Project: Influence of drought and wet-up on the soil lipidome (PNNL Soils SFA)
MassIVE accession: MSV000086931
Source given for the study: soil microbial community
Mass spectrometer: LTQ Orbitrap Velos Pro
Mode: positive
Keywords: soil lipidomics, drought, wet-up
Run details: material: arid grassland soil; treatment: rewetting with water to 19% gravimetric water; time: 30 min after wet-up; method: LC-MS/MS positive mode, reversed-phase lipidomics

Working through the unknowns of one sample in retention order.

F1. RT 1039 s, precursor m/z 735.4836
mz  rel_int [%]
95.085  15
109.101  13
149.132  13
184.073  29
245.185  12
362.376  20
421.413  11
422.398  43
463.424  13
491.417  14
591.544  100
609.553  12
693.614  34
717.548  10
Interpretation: Small ions: 149.132 C11H17+, 109.101 C8H13+, 95.085 C7H11+. No formula scored well. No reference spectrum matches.

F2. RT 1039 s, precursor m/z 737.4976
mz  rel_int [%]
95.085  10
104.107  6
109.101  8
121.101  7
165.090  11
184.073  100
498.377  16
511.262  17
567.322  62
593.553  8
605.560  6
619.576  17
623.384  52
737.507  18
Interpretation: Small ions: 121.101 C9H13+, 109.101 C8H13+, 104.107 C5H14NO+, 95.085 C7H11+. No formula scored well. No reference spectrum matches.

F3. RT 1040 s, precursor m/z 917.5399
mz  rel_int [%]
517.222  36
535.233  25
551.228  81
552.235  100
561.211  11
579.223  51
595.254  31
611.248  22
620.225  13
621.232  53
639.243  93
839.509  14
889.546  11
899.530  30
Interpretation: Neutral losses: H2O to 899.530, CO to 889.546. No formula scored well. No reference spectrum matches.

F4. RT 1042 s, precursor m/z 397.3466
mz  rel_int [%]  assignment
95.085  44  C7H11+
97.064  94  C6H9O+
97.101  29  C7H13+
109.064  100  C7H9O+
109.101  35  C8H13+
111.116  17  C8H15+
121.064  78  C8H9O+
123.117  26  C9H15+
135.117  12  C10H15+
137.132  13  C10H17+
299.236  15  C21H31O+ (loss of C7H14)
313.252  30  C22H33O+ (loss of C6H12)
341.341  26
379.335  23  C28H43+ (loss of H2O)
Interpretation: Best ion formula, uncertain: C28H45O+. A better scan would help confirm this. Confidence 0.67.
Chance of each structure for C28H44O [M+H]+: ergosta-5,7,24(28)-trien-3beta-ol, C=C(CCC(C)C1CCC2C3=CC=C4CC(O)CCC4(C)C3CCC21C)C(C)C 0.29; other 0.71

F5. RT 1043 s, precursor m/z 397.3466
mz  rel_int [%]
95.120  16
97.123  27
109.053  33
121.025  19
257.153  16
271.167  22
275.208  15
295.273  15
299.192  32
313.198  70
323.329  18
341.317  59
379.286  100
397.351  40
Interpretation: Best ion formula, uncertain: C28H45O+. A better scan would help confirm this. Much of the strong signal is not assigned to this ion.

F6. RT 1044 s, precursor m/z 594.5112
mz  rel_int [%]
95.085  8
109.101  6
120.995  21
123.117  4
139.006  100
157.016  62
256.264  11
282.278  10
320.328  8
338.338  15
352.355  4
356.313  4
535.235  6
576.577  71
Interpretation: Reads as inorganic or metal-containing ion. A better scan would help confirm this. Confidence 0.78.

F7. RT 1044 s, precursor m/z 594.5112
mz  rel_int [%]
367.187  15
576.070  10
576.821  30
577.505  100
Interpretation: Reads as inorganic or metal-containing ion. Confidence 0.65.

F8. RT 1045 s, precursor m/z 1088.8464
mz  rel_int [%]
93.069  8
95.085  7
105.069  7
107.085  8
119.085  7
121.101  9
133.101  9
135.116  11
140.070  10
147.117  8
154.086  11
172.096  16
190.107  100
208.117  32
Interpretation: Small ions: 172.096 C8H14NO3+, 154.086 C8H12NO2+, 147.117 C11H15+, 140.070 C7H10NO2+, 135.116 C10H15+, 133.101 C10H13+, 121.101 C9H13+, 119.085 C9H11+, 107.085 C8H11+, 105.069 C8H9+, 95.085 C7H11+, 93.069 C7H9+. No formula scored well. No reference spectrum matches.

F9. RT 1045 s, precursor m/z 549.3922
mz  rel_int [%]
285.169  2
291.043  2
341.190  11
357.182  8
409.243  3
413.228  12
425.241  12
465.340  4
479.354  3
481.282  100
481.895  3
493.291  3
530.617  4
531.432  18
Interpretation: Best ion formula, uncertain: C36H53O4+. A better scan would help confirm this. Much of the strong signal is not assigned to this ion.

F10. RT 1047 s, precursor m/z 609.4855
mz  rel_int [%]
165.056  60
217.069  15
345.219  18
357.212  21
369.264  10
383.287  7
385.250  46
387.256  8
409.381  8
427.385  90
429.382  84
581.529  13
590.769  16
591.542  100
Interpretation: Best ion formula, uncertain: C40H65O4+. A better scan would help confirm this. Much of the strong signal is not assigned to this ion.

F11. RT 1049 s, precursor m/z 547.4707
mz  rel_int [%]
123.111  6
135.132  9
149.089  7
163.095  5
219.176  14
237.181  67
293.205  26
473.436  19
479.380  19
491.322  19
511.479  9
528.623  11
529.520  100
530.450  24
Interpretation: The ion is C35H63O4+. A better scan would help confirm this. Much of the strong signal is not assigned to this ion.

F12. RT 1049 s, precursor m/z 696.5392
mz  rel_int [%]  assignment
96.080  3
131.081  3
133.101  3
147.117  3
247.242  3
258.242  13  C15H32NO2+
259.242  12  C19H31+
262.252  17  C18H32N+
276.268  100  C19H34N+
294.279  8  C19H36NO+
324.290  4
354.300  6  C21H40NO3+
516.476  9  C34H62NO2+
518.492  8  C34H64NO2+
Interpretation: A weak lead: HexCer 34:3;O2, C40H73NO8, [M+H]+. Confidence 0.59.

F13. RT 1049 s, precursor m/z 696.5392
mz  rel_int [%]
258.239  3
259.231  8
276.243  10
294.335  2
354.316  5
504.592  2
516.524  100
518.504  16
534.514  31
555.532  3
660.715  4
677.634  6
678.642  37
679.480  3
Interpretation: Reads as inorganic or metal-containing ion. Confidence 0.80.

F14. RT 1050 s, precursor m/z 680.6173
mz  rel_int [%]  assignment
95.085  5  C7H11+
109.101  4
121.101  4
135.117  4
252.268  8  C17H34N+
264.268  42  C18H34N+
265.252  19  C18H33O+
282.278  100  C18H36NO+
300.289  48  C18H38NO2+
318.299  7  C18H40NO3+
404.351  5
626.586  8  C42H76NO2+ (loss of 3 H2O)
644.596  37  C42H78NO3+ (loss of 2 H2O)
662.607  79  C42H80NO4+ (loss of H2O)
Interpretation: Likely the lipid Cer 42:2;O4 (C42H81NO5, [M+H]+). Confidence 0.78.

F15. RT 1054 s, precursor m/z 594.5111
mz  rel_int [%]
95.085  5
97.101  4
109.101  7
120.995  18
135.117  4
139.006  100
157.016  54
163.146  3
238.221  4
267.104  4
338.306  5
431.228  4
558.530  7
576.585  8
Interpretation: Reads as inorganic or metal-containing ion. A better scan would help confirm this. Confidence 0.78.

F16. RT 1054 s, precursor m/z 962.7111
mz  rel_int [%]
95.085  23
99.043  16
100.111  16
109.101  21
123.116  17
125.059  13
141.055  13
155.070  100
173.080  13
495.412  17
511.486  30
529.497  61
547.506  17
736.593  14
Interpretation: Small ions: 155.070 C8H11O3+, 141.055 C7H9O3+, 123.116 C9H15+, 109.101 C8H13+, 100.111 C6H14N+, 95.085 C7H11+. No formula scored well. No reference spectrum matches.

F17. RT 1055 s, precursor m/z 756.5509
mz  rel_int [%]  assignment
184.027  100  C8H9O3P+•
720.733  5
737.676  9
738.677  31
739.691  4
Interpretation: Best ion formula, uncertain: C42H79NO8P+. Confidence 0.75.

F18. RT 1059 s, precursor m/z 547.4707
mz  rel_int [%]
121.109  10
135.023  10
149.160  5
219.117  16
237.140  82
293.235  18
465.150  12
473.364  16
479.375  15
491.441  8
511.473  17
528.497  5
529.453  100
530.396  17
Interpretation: The ion is C35H63O4+. A better scan would help confirm this.

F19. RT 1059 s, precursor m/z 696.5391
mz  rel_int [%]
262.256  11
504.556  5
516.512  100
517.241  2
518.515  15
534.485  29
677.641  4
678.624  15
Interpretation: Reads as inorganic or metal-containing ion. Confidence 0.80.

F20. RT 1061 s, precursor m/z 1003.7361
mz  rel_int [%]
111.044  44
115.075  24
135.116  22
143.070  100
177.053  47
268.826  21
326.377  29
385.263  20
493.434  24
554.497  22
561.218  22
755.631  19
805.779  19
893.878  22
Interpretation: Small ions: 143.070 C7H11O3+, 135.116 C10H15+, 111.044 C6H7O2+. No formula scored well. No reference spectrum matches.

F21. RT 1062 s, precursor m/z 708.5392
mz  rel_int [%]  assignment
95.085  4  C7H11+
252.232  35  C16H30NO+
259.241  12  C19H31+
276.268  100  C19H34N+
294.279  11  C19H36NO+
318.279  5  C21H36NO+
348.289  15  C22H38NO2+
366.299  4  C22H40NO3+
482.471  19  C34H60N+
498.466  16  C34H60NO+
510.466  35  C35H60NO+
512.482  6  C35H62NO+
528.476  15  C35H62NO2+
530.493  6  C35H64NO2+
Interpretation: A weak lead: HexCer 35:4;O2, C41H73NO8, [M+H]+. Confidence 0.64.

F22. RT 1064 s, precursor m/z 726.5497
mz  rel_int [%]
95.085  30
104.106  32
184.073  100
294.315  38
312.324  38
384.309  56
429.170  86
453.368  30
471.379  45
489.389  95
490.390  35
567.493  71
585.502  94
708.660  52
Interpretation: Small ions: 104.106 C5H14NO+, 95.085 C7H11+. No formula scored well. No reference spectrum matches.

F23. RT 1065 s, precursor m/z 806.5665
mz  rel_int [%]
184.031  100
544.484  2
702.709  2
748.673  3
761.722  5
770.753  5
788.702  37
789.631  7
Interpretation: Best ion formula, uncertain: C46H81NO8P+. A better scan would help confirm this. Confidence 0.70.

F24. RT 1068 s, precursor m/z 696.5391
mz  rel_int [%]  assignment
262.213  11
504.487  5
516.472  100
517.081  3
518.504  14
534.477  29  C38H62O+•
660.625  5
677.850  4
678.641  46
Interpretation: Best ion formula, uncertain: C40H74NO8+. Likely class: Sphingolipids. Confidence 0.86.

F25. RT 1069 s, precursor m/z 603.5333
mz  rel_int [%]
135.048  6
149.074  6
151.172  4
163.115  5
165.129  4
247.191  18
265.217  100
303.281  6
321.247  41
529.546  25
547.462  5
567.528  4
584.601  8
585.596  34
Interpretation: Best ion formula, uncertain: C39H71O4+.

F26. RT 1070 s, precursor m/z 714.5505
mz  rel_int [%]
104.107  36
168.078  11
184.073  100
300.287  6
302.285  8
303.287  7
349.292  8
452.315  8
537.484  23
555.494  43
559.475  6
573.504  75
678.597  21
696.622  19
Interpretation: Small ions: 104.107 C5H14NO+. No formula scored well. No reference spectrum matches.

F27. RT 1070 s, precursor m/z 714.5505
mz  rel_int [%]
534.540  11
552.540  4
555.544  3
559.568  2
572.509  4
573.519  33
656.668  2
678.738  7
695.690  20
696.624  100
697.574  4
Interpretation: Best ion formula, uncertain: C40H76NO9+. A better scan would help confirm this. Much of the strong signal is not assigned to this ion.

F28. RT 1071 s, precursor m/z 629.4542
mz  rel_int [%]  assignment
109.101  4
195.137  9  C12H19O2+
215.179  16  C16H23+
283.205  5  C20H27O+
301.215  9  C20H29O2+
329.210  8  C21H29O3+
515.388  9  C36H51O2+
525.371  4  C37H49O2+
541.368  4  C37H49O3+ (loss of C5H12O)
543.382  100  C37H51O3+ (loss of C5H10O)
583.414  8  C40H55O3+ (loss of C2H6O)
593.398  6
601.424  10  C40H57O4+ (loss of C2H4)
611.408  25
Interpretation: Best ion formula, uncertain: C42H61O4+. Confidence 0.55.

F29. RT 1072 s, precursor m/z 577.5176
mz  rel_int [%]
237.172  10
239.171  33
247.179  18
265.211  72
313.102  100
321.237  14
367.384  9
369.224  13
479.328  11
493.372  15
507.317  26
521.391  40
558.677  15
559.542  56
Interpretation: The ion is C37H69O4+. A better scan would help confirm this.
